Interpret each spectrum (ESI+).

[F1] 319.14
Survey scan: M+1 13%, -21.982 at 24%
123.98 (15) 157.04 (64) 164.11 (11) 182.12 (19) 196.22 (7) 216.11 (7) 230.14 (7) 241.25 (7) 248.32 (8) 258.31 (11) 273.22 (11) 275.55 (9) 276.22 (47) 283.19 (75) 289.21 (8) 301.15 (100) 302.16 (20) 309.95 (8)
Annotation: Ion formula probably C15H19N4O4+. The call may need more than this one scan. RT = 15.1 min Energy setting: 35.

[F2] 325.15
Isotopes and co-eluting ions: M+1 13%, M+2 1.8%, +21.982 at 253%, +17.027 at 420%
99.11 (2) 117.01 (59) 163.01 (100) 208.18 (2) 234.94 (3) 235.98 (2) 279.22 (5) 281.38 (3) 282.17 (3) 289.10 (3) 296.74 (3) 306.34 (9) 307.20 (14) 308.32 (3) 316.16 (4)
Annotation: Ion formula probably C13H25O9+. The call may need more than this one scan. RT = 16.5 min Energy setting: 35.

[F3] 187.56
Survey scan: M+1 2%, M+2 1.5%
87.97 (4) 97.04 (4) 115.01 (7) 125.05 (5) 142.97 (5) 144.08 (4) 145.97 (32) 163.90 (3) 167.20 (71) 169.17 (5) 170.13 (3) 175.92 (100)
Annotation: Reads as multiply charged ion. Another ion of the same compound would help confirm this. (p = 0.90). RT = 18.3 min Energy setting: 35.

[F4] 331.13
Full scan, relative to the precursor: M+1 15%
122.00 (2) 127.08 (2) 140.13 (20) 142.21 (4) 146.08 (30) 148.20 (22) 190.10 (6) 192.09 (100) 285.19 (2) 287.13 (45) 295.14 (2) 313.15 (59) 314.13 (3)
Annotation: Ion formula probably C17H19N2O5+. The call may need more than this one scan. RT = 18.3 min Energy setting: 35.

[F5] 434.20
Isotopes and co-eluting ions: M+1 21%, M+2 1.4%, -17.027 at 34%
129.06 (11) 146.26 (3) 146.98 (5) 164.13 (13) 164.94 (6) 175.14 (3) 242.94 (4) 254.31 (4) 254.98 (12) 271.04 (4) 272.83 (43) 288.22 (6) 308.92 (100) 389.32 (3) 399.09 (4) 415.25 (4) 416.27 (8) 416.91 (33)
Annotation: Ion formula probably C19H32NO10+. The call may need more than this one scan. RT = 19.5 min Energy setting: 35.

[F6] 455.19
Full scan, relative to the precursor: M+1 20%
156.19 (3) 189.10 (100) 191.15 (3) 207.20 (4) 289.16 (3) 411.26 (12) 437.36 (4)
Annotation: Ion formula probably C22H31O10+. The call may need more than this one scan. RT = 22.8 min Energy setting: 35.

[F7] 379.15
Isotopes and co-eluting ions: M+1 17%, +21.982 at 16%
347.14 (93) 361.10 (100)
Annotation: Ion formula probably C18H23N2O7+. The call may need more than this one scan. RT = 22.8 min Energy setting: 35.

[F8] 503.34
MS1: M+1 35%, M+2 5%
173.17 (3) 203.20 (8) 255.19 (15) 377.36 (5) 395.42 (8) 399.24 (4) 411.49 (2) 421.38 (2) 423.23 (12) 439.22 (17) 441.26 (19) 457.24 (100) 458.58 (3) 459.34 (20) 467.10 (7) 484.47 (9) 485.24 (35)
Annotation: Ion formula probably C30H47O6+. The call may need more than this one scan. RT = 27.4 min Energy setting: 35.

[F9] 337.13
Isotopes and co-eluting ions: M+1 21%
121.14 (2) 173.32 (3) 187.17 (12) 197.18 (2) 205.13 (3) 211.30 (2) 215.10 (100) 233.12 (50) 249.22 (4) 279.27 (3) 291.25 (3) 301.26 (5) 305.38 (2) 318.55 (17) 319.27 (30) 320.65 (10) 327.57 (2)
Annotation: Ion formula probably C17H21O7+. The call may need more than this one scan. RT = 28.4 min Energy setting: 35.

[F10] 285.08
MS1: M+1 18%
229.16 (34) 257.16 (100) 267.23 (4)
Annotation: Ion formula probably C16H13O5+. The call may need more than this one scan. RT = 34.2 min Energy setting: 35.

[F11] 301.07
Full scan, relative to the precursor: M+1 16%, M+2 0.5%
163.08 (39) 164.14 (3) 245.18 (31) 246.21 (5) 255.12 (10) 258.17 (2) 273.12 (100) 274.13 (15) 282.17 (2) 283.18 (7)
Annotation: Ion formula probably C16H13O6+. The call may need more than this one scan. RT = 35.4 min Energy setting: 35.

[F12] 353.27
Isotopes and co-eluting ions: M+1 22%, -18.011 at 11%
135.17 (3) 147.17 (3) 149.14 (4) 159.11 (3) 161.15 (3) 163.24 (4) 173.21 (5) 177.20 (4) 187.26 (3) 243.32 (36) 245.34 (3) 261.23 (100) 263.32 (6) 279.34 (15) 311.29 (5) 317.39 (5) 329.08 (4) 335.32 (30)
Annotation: Ion formula probably C21H37O4+. The call may need more than this one scan. RT = 41.5 min Energy setting: 35.

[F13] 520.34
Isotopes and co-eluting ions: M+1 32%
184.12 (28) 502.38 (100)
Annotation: Ion formula probably C26H51NO7P+. The call may need more than this one scan. RT = 45.8 min Energy setting: 35.

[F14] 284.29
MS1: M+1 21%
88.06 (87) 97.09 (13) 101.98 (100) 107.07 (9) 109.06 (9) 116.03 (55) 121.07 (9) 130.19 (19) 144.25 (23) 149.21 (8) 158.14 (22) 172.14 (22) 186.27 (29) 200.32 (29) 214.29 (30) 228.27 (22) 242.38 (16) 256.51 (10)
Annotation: Ion formula probably C18H38NO+. The call may need more than this one scan. RT = 48.3 min Energy setting: 35.

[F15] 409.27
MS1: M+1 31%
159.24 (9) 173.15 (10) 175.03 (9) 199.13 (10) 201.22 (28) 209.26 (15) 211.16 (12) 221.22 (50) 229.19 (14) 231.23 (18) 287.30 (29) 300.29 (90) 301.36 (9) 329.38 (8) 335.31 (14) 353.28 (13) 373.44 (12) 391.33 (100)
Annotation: Ion formula probably C27H37O3+. The call may need more than this one scan. RT = 49.2 min Energy setting: 35.

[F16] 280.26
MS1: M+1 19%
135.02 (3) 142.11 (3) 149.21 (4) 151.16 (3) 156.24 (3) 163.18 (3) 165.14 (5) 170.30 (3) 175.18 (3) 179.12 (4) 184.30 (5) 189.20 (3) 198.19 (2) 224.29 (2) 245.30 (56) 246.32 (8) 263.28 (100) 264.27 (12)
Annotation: Ion formula probably C18H34NO+. The call may need more than this one scan. RT = 51.4 min Energy setting: 35.

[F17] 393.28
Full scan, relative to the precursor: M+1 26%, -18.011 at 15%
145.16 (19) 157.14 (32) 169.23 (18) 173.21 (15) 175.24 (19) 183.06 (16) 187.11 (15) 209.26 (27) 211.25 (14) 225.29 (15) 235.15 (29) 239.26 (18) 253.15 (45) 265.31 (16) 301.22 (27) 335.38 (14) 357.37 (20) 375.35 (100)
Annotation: Ion formula probably C27H37O2+. The call may need more than this one scan. RT = 51.8 min Energy setting: 35.

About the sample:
Listed for the study as a whole: Medicago truncatula, blank sample
Mass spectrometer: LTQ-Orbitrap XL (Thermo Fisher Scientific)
Run details: cultivar: Jemalong A17; tissue: shoot; organism: Medicago truncatula; treatment: 34S-labeled
Study: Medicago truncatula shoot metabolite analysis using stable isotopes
